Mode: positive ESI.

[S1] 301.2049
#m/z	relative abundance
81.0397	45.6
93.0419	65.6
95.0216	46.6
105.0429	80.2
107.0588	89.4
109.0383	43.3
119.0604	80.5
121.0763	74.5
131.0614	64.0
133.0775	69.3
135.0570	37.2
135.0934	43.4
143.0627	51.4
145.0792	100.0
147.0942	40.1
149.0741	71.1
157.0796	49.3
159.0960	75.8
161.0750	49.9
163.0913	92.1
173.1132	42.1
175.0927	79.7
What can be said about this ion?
No confident formula. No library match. Observed at 7.8 min.

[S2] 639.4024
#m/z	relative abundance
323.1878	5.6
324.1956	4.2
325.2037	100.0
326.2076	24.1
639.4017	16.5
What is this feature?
Candidate ion formulas, none certain: C37H55N2O7+, score 0.09. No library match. Observed at 7.9 min.

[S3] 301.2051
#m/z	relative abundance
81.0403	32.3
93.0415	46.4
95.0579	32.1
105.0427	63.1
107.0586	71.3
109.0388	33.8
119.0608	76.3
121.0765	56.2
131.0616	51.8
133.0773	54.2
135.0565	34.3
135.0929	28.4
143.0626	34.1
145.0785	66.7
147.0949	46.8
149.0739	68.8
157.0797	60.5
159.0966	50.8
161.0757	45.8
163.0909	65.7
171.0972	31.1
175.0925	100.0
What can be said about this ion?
No confident formula. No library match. Observed at 7.9 min.

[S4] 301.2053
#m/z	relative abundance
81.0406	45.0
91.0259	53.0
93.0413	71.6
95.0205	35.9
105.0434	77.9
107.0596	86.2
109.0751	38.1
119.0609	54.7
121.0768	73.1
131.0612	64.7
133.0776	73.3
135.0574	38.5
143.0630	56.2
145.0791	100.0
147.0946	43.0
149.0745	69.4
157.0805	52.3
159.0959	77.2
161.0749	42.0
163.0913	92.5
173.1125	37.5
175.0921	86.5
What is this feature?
No confident formula. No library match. Observed at 7.9 min.

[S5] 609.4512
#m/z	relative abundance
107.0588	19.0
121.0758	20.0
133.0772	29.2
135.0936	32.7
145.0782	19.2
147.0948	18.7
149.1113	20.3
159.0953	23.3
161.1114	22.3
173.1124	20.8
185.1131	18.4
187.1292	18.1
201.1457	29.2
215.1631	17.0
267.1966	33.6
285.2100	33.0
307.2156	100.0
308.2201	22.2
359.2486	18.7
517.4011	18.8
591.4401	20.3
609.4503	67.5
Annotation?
Neutral losses: H2O to 591.4401. No confident formula. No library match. Observed at 8.0 min.

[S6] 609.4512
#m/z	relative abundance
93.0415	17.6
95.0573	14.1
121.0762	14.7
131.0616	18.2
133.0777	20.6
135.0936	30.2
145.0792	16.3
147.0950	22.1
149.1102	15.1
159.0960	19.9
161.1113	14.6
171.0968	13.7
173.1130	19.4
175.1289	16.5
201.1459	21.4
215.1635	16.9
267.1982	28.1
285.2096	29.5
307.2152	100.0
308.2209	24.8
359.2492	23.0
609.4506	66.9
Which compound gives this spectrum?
No confident formula. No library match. Observed at 8.0 min.

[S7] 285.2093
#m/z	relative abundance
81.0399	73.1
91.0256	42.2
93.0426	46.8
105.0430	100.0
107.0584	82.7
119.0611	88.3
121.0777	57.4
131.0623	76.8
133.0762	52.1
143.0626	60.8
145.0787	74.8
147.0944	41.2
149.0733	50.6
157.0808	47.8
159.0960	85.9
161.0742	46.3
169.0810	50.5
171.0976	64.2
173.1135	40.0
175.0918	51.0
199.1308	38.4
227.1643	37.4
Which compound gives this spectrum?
No confident formula. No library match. Observed at 8.1 min.

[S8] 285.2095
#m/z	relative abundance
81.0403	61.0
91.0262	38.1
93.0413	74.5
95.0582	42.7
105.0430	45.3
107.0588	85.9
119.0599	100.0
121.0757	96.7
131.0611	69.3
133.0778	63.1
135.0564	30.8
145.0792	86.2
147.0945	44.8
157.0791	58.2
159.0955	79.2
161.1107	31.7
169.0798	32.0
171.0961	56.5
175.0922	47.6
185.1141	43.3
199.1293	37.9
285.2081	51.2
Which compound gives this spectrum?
No confident formula. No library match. Observed at 8.1 min.

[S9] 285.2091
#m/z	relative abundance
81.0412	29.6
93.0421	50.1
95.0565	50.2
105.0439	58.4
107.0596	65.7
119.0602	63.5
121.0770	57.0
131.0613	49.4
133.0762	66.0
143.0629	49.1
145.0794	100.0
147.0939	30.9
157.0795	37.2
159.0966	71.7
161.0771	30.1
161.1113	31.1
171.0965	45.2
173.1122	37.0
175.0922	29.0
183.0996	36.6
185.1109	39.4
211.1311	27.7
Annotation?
Small ions: 119.0602 C7H7N2+. No confident formula. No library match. Observed at 8.1 min.

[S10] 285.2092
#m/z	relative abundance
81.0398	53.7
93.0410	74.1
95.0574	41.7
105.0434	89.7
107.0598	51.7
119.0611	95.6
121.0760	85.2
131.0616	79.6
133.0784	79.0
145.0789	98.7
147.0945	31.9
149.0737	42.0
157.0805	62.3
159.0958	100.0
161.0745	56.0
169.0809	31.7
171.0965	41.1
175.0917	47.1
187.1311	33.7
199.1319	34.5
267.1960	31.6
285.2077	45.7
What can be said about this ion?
No confident formula. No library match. Observed at 8.2 min.

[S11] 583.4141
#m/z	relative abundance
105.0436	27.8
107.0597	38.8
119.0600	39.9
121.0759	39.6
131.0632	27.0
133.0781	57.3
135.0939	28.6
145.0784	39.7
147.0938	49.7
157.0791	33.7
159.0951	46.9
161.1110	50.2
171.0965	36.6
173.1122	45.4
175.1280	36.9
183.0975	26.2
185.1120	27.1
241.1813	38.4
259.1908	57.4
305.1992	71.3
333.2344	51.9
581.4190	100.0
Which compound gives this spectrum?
Small ions: 119.0600 C7H7N2+. No confident formula. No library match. Observed at 8.2 min.

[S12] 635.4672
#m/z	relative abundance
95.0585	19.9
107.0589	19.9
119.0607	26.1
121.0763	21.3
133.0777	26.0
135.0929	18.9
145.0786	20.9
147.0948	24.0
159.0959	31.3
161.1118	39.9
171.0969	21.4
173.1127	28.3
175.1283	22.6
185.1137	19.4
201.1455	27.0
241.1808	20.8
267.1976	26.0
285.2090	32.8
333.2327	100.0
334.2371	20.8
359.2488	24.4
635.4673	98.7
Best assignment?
Small ions: 119.0607 C7H7N2+. No confident formula. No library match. Observed at 8.2 min.

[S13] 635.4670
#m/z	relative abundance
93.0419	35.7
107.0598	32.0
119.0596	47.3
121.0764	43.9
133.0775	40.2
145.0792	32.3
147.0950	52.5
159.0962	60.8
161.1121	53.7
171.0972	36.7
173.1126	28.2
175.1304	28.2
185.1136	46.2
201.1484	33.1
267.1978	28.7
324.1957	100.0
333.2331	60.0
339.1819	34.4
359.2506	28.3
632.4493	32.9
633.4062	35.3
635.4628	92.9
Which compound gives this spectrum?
Small ions: 107.0598 C6H7N2+. No confident formula. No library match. Observed at 8.2 min.

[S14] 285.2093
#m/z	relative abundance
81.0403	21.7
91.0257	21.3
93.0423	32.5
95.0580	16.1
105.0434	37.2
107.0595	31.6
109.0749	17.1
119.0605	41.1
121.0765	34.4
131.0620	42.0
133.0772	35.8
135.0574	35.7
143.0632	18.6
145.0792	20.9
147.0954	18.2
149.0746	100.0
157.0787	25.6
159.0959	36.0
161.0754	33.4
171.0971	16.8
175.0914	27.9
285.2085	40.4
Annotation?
Small ions: 119.0605 C7H7N2+. No confident formula. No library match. Observed at 8.3 min.

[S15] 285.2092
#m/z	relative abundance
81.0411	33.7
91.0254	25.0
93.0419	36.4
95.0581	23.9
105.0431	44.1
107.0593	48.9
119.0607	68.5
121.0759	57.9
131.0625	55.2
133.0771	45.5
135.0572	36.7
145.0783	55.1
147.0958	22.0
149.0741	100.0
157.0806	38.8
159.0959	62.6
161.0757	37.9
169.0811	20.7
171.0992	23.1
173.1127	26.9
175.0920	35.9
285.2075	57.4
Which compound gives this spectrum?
Small ions: 119.0607 C7H7N2+. No confident formula. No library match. Observed at 8.3 min.

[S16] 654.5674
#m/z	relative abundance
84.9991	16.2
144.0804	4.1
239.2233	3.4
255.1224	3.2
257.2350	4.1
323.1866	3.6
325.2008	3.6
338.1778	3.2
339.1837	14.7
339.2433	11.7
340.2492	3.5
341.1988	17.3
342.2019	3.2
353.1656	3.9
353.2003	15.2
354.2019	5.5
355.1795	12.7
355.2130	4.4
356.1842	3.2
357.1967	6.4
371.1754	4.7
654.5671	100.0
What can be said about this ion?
Small ions: 144.0804 C10H10N+. No confident formula. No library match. Observed at 8.4 min.

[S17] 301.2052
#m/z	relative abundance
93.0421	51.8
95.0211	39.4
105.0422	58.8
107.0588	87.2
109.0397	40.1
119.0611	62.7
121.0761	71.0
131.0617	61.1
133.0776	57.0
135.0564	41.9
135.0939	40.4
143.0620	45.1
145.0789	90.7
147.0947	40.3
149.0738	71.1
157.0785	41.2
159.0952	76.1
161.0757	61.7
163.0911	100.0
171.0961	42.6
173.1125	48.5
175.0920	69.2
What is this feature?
No confident formula. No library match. Observed at 8.4 min.

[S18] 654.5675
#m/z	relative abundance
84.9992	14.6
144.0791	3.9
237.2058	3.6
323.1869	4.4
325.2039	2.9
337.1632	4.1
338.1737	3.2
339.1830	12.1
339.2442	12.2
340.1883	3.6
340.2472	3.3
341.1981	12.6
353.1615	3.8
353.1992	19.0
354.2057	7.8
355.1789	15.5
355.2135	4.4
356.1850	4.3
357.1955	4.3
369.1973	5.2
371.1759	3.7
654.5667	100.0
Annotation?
No confident formula. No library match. Observed at 8.4 min.

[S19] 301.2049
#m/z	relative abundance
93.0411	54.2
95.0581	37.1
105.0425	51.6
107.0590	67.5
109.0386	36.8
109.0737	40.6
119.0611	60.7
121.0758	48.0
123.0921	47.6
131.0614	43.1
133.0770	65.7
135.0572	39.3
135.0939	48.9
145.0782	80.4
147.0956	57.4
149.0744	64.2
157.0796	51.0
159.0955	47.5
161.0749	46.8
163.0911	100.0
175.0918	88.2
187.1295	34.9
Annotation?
Small ions: 123.0921 C7H11N2+. No confident formula. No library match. Observed at 8.5 min.

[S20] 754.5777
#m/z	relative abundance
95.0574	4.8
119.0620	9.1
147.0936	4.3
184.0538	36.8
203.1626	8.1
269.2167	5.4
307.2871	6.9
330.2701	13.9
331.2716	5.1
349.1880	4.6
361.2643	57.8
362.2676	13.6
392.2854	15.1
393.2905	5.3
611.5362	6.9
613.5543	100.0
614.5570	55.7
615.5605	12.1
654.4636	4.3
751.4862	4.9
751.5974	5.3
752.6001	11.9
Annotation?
Ion formula probably C43H81NO7P+. Observed at 8.5 min.
Peak formulas, by exact mass: 613.5543 = C41H73O3+ (C2H8NO4P lost)

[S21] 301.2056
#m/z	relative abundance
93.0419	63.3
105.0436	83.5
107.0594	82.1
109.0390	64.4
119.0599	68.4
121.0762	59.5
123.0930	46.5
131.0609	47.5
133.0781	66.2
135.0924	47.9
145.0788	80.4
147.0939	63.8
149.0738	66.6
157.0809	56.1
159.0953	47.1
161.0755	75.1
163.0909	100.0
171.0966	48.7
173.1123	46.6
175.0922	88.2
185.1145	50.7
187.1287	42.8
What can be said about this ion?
No confident formula. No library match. Observed at 8.5 min.

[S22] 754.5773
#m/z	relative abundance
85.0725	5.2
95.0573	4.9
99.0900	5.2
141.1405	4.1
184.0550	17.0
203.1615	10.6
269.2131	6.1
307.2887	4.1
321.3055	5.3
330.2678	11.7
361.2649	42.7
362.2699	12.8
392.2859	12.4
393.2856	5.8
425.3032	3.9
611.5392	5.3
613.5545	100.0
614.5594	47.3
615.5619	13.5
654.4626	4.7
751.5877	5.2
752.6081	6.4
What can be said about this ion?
Ion formula probably C43H81NO7P+. Observed at 8.6 min.
Peak formulas, by exact mass: 613.5545 = C41H73O3+ (C2H8NO4P lost) | 611.5392 = C41H71O3+ (C2H10NO4P lost)

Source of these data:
Source: Sarcophyton glaucum
Acquired on: maXis
Study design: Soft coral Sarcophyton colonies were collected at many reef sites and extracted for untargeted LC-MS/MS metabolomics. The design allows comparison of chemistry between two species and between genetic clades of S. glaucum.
Extract: dichloromethane-methanol (1:1)
Latitude and longitude as deposited: 7.70 N, 134.56 E
Method: C18 reverse phase, ESI positive, maXis
Material: soft coral tissue, dried
Genotype: clade D
Title: Sarcophyton coral samples from Palau
Tags: coral
MassIVE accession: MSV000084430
